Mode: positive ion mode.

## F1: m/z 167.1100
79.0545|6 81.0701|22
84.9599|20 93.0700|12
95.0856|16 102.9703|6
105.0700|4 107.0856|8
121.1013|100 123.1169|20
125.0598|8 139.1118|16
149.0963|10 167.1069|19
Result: No annotation. Elutes at 320 s.

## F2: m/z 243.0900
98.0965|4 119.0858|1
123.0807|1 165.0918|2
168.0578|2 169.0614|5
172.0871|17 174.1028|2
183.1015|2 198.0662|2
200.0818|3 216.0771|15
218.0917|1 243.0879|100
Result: Losses from the precursor: C2H5NO2 to 168.0578. Small ions: 165.0918 C10H13O2+, 123.0807 C8H11O+, 119.0858 C9H11+, 98.0965 C6H12N+. Elutes at 322 s.

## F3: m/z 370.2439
87.0442|23[C4H7O2+] 89.0598|29[C4H9O2+]
96.0809|8[C6H10N+] 100.1120|6[C6H14N+]
101.0599|100[C5H9O2+] 114.0912|11[C6H12NO+]
117.0548|84[C5H9O3+] 117.0911|18[C6H13O2+]
131.0705|61[C6H11O3+] 133.0860|16[C6H13O3+]
177.1121|7[C8H17O4+] 210.1488|19
309.2261|7 335.1506|16
Result: Ion formula probably C16H36NO8+. (p = 0.62). Elutes at 322 s.

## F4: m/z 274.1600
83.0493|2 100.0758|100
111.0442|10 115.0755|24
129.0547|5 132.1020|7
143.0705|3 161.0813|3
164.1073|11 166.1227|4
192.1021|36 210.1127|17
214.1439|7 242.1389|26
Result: Small ions: 132.1020 C6H14NO2+, 115.0755 C6H11O2+, 111.0442 C6H7O2+, 100.0758 C5H10NO+. Elutes at 323 s.

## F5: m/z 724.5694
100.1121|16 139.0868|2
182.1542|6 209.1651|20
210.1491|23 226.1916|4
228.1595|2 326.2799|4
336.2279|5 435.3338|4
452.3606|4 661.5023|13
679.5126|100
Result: Losses from the precursor: C2H7N to 679.5126. Small ions: 100.1121 C6H14N+. Elutes at 324 s.

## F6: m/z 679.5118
100.1121|27[C6H14N+] 128.0707|4[C6H10NO2+]
139.0867|4[C7H11N2O+] 182.1541|10[C11H20NO+]
209.1651|29[C12H21N2O+] 210.1491|32[C12H20NO2+]
226.1918|5[C12H24N3O+] 228.1595|3[C12H22NO3+]
326.2802|6[C18H36N3O2+] 336.2281|7[C18H30N3O3+]
435.3328|5[C24H43N4O3+] 452.3600|5[C24H46N5O3+]
661.5018|16[C36H65N6O5+] 679.5125|100[C36H67N6O6+ precursor]
Result: [M+H]+ of C36H66N6O6; a weak lead is O=C1CCCCC(=O)NCCCCCCNC(=O)CCCCC(=O)NCCCCCCNC(=O)CCCCC(=O)NCCCCCCN1 or something close to it. (p = 0.51). Elutes at 324 s.
Ranked candidates for C36H66N6O6 [M+H]+: O=C1CCCCC(=O)NCCCCCCNC(=O)CCCCC(=O)NCCCCCCNC(=O)CCCCC(=O)NCCCCCCN1, p=35%; other, p=65%

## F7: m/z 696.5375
100.1121|14[C6H14N+] 128.0710|2
139.0869|2 182.1543|4[C11H20NO+]
209.1652|16[C12H21N2O+] 210.1490|17[C12H20NO2+]
226.1924|2 228.1597|2
326.2806|4[C18H36N3O2+] 336.2272|5
435.3330|3 452.3607|2
661.5031|12[C36H65N6O5+] 679.5127|100[C36H67N6O6+]
Result: Tentatively O=C1CCCCC(=O)NCCCCCCNC(=O)CCCCC(=O)NCCCCCCNC(=O)CCCCC(=O)NCCCCCCN1 (C36H66N6O6, [M+NH4]+). (p = 0.57). Elutes at 325 s.
Ranked candidates for C36H66N6O6 [M+NH4]+: O=C1CCCCC(=O)NCCCCCCNC(=O)CCCCC(=O)NCCCCCCNC(=O)CCCCC(=O)NCCCCCCN1, p=57%; other, p=43%

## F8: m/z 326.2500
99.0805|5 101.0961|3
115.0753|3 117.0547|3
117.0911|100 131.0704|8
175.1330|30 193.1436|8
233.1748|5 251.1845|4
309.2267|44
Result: Small ions: 117.0911 C6H13O2+. Elutes at 325 s.

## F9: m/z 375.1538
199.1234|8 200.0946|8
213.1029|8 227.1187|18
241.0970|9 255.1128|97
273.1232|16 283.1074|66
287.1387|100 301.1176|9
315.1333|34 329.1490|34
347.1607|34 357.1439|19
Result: Losses from the precursor: H2O to 357.1439, CH2O2 to 329.1490, C2H4O2 to 315.1333. Ranked ion formulas (unconfirmed): C15H29NaO7P+, score 0.12. Elutes at 327 s.

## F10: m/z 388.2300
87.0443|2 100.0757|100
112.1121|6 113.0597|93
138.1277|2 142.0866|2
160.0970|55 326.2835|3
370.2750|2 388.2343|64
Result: Small ions: 160.0970 C7H14NO3+, 113.0597 C6H9O2+, 112.1121 C7H14N+, 100.0757 C5H10NO+. Elutes at 327 s.

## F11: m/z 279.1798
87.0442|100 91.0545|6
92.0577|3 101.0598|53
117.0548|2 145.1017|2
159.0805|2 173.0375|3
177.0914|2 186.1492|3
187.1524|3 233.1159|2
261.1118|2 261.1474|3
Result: Small ions: 101.0598 C5H9O2+, 91.0545 C7H7+, 87.0442 C4H7O2+. Ranked ion formulas (unconfirmed): C13H27O6+, score 0.42. Elutes at 328 s.

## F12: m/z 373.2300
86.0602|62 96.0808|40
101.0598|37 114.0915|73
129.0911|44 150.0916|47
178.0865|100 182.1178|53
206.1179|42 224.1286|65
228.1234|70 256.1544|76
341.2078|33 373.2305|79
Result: Small ions: 150.0916 C9H12NO+, 129.0911 C7H13O2+, 114.0915 C6H12NO+, 101.0598 C5H9O2+, 96.0808 C6H10N+, 86.0602 C4H8NO+. Elutes at 333 s.

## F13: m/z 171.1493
81.0701|4[C6H9+] 83.0858|18[C6H11+]
88.9527|7 89.0711|82[C3H9N2O+]
93.0700|4[C7H9+] 97.0077|8
107.0856|4[C8H11+] 111.0804|7[C7H11O+]
120.0238|5 125.0962|7[C8H13O+]
126.0998|4 130.0084|5
148.0184|9 171.1494|100[C9H19N2O+ precursor]
Result: Ion C9H19N2O+, likely [M+H]+ of C9H18N2O; structure open. (p = 0.88). Elutes at 333 s.
Ranked candidates for C9H18N2O [M+H]+: 2-amino-N-cyclohexylpropanamide, CC(N)C(=O)NC1CCCCC1, p=7%; 2-(methylamino)-N-(1-methylcyclopentyl)acetamide, CNCC(=O)NC1(C)CCCC1, p=4%; 1-Cyclohexyl-3-ethylurea, CCNC(=O)NC1CCCCC1, p=4%; other, p=85%

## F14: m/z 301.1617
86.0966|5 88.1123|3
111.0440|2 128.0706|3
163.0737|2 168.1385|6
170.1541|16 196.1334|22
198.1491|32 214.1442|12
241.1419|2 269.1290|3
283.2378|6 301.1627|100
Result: Small ions: 170.1541 C10H20NO+, 128.0706 C6H10NO2+, 88.1123 C5H14N+, 86.0966 C5H12N+. Elutes at 335 s.

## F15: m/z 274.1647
96.0820|68 97.0661|19
101.0610|43 114.0551|55[C5H8NO2+]
114.0915|72[C6H12NO+] 129.0547|46[C6H9O3+]
129.0911|40[C7H13O2+] 146.1177|19[C7H16NO2+]
182.1178|33[C10H16NO2+] 210.1127|100[C11H16NO3+]
214.1441|17[C11H20NO3+] 228.1233|65[C11H18NO4+]
242.1390|100[C12H20NO4+] 274.1643|25[C13H24NO5+ precursor]
Result: [M+H]+ of C13H23NO5; a weak lead is 6-[(6-methoxy-6-oxohexyl)amino]-6-oxohexanoic acid, COC(=O)CCCCCNC(=O)CCCCC(=O)O or something close to it. (p = 0.52). Elutes at 336 s.
Ranked candidates for C13H23NO5 [M+H]+: COC(=O)CCCCCNC(=O)CCCC(=O)OC (in silico), p=11%; 6-[(6-methoxy-6-oxohexyl)amino]-6-oxohexanoic acid, COC(=O)CCCCCNC(=O)CCCCC(=O)O, p=4%; other, p=85%

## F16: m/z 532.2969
87.0442|4 89.0598|20[C4H9O2+]
103.0756|6[C5H11O2+] 117.0548|100[C5H9O3+]
133.0859|12[C6H13O3+] 147.1017|5[C7H15O3+]
161.0814|11[C7H13O4+] 177.1124|3
182.1539|5[C11H20NO+] 249.1324|2
532.2945|4[C22H46NO13+ precursor]
Result: [M+NH4]+ of C22H42O13; a weak lead is COC(=O)COCCOCCOCCOCCOCCOCCOCCOCCOCC(=O)OC or something close to it. Class: Carboxylic acids and derivatives. (p = 0.52). Elutes at 338 s.
Ranked candidates for C22H42O13 [M+NH4]+: COC(=O)COCCOCCOCCOCCOCCOCCOCCOCCOCC(=O)OC, p=42%; O=C(O)CCOCCOCCOCCOCCOCCOCCOCCOCCOCCC(=O)O, p=26%; other, p=32%

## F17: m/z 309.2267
99.0808|11[C6H11O+] 117.0912|100[C6H13O2+]
121.0652|22[C8H9O+] 133.1016|10[C10H13+]
175.1335|20[C9H19O3+] 189.0918|12
203.1075|13 217.1233|12
231.1030|12 245.1183|12
259.1154|30 263.1264|14
291.1234|18 291.1592|15
Result: Ion formula probably C15H33O6+. This scan alone may not settle the call. (p = 0.59). Elutes at 338 s.

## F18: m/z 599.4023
100.0758|22[C5H10NO+] 100.1122|19[C6H14N+]
114.0915|35[C6H12NO+] 115.0753|18[C6H11O2+]
182.1544|24[C11H20NO+] 196.1334|43[C11H18NO2+]
210.1492|100[C12H20NO2+] 228.1595|28[C12H22NO3+]
337.2123|23[C18H29N2O4+] 355.2235|18[C18H31N2O5+]
358.2702|25[C18H36N3O4+] 468.3064|17[C24H42N3O6+]
581.3926|26[C30H53N4O7+] 599.4024|87[C30H55N4O8+ precursor]
Result: [M+H]+ of C30H54N4O8; a weak lead is O=C(O)CCCCCNC(=O)CCCCCNC(=O)CCCCCNC(=O)CCCCCNC(=O)CCCCC(=O)O or something close to it. Class: Fatty Acyls. (p = 0.52). Elutes at 339 s.
Ranked candidates for C30H54N4O8 [M+H]+: O=C(O)CCCCCNC(=O)CCCCCNC(=O)CCCCCNC(=O)CCCCCNC(=O)CCCCC(=O)O, p=12%; other, p=88%

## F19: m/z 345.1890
119.0858|1[C9H11+] 273.1672|14[C12H26NaO5+]
285.1683|3[C13H26NaO5+] 287.1472|3[C12H24NaO6+]
345.1895|100[C15H30NaO7+ precursor]
Result: Ion C15H30NaO7+, likely [M+Na]+ of C15H30O7; structure open. This scan alone may not settle the call. (p = 0.90). Elutes at 340 s.
Ranked candidates for C15H30O7 [M+Na]+: CCCCOCCOCCOCCOCCOCCC(=O)O, p=42%; CC(O)COC(C)COC(C)COC(C)COCCC(=O)O, p=3%; other, p=55%

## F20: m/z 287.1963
85.0650|3 88.1122|8[C5H14N+]
112.0758|3 140.0707|10[C7H10NO2+]
168.0658|15 170.1542|60[C10H20NO+]
172.0973|2 198.1491|100[C11H20NO2+]
200.0918|7[C9H14NO4+]
Result: Ion C14H27N2O4+, likely [M+H]+ of C14H26N2O4; structure open. (p = 0.88). Elutes at 340 s.

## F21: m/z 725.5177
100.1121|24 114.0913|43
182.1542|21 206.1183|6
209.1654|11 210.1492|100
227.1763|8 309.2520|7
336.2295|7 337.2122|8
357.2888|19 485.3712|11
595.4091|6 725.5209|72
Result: Small ions: 114.0913 C6H12NO+, 100.1121 C6H14N+. Elutes at 342 s.

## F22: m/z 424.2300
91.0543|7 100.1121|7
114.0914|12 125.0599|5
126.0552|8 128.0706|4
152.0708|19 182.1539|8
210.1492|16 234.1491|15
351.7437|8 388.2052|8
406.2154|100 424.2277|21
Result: Small ions: 152.0708 C8H10NO2+, 126.0552 C6H8NO2+, 125.0599 C7H9O2+, 114.0914 C6H12NO+, 100.1121 C6H14N+, 91.0543 C7H7+. Elutes at 343 s.

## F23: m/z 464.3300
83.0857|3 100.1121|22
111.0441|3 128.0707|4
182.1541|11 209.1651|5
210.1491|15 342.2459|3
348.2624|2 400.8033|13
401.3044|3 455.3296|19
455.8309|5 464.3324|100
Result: Small ions: 128.0707 C6H10NO2+, 111.0441 C6H7O2+, 100.1121 C6H14N+, 83.0857 C6H11+. Elutes at 349 s.

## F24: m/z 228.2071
91.0543|21[C7H7+] 156.1386|100[C9H18NO+]
163.9405|2 183.1494|97[C10H19N2O+]
Result: Ion formula probably C12H26N3O+. (p = 0.85). Elutes at 349 s.

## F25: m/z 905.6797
100.1122|36[C6H14N+] 111.0445|4[C6H7O2+]
128.0708|6[C6H10NO2+] 139.0868|6[C7H11N2O+]
182.1541|18[C11H20NO+] 209.1652|37[C12H21N2O+]
210.1492|54[C12H20NO2+] 226.1918|8[C12H24N3O+]
228.1600|6[C12H22NO3+] 326.2804|9[C18H36N3O2+]
336.2286|8[C18H30N3O3+] 435.3335|5
887.6721|14[C48H87N8O7+] 905.6819|100[C48H89N8O8+ precursor]
Result: Ion C48H89N8O8+, likely [M+H]+ of C48H88N8O8; structure open. (p = 0.78). Elutes at 350 s.
Ranked candidates for C48H88N8O8 [M+H]+: O=C1CCCCC(=O)NCCCCCCNC(=O)CCCCC(=O)NCCCCCCNC(=O)CCCCC(=O)NCCCCCCNC(=O)CCCCC(=O)NCCCCCCN1, p=43%; other, p=57%

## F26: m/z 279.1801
87.0443|20[C4H7O2+] 101.0600|4[C5H9O2+]
145.0862|100[C7H13O3+] 159.1172|4
173.0962|5 187.1124|4
201.0915|5 205.1236|4
215.1081|4 219.1016|4
219.1388|4 233.1180|4
261.1129|6 261.1488|7
Result: Ion C13H27O6+, likely [M+H]+ of C13H26O6; structure open. (p = 0.88). Elutes at 353 s.

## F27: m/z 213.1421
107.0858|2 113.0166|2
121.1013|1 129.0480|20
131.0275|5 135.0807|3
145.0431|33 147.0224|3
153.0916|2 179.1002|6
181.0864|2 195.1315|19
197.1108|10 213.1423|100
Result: Losses from the precursor: H2O to 195.1315. Small ions: 107.0858 C8H11+. Elutes at 354 s.

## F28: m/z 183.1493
83.0494|12[C5H7O+] 84.0810|3
85.0649|5[C5H9O+] 95.0857|5[C7H11+]
100.0758|100[C5H10NO+] 109.1012|3
113.9638|25 123.0806|9[C8H11O+]
131.9744|14 137.0964|3
141.9588|4 156.1386|40[C9H18NO+]
159.9694|6 183.1499|6[C10H19N2O+ precursor]
Result: Ion C10H19N2O+, likely [M+H]+ of C10H18N2O; structure open. (p = 0.80). Elutes at 356 s.

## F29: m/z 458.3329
87.0443|13[C4H7O2+] 89.0599|100[C4H9O2+]
101.0599|14[C5H9O2+] 103.0392|14[C4H7O3+]
103.0755|58[C5H11O2+] 117.0547|25[C5H9O3+]
117.0911|51[C6H13O2+] 131.0706|12[C6H11O3+]
133.0862|39[C6H13O3+] 145.0862|13[C7H13O3+]
147.1017|50[C7H15O3+] 175.1328|24[C9H19O3+]
191.1279|13[C9H19O4+] 447.3463|15
Result: Ion C21H48NO9+, likely [M+NH4]+ of C21H44O9; structure open. Class: Organooxygen compounds. (p = 0.90). Elutes at 359 s.

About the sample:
Source: Pseudo-nitzschia subpacifica
MS platform: Q-Exactive
Preparation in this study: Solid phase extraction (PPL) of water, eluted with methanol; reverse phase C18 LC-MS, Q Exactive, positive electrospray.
Material: culture dissolved organic matter
Extract: filtered (DOM)
Study: Pseudonitzschia Metabolomes
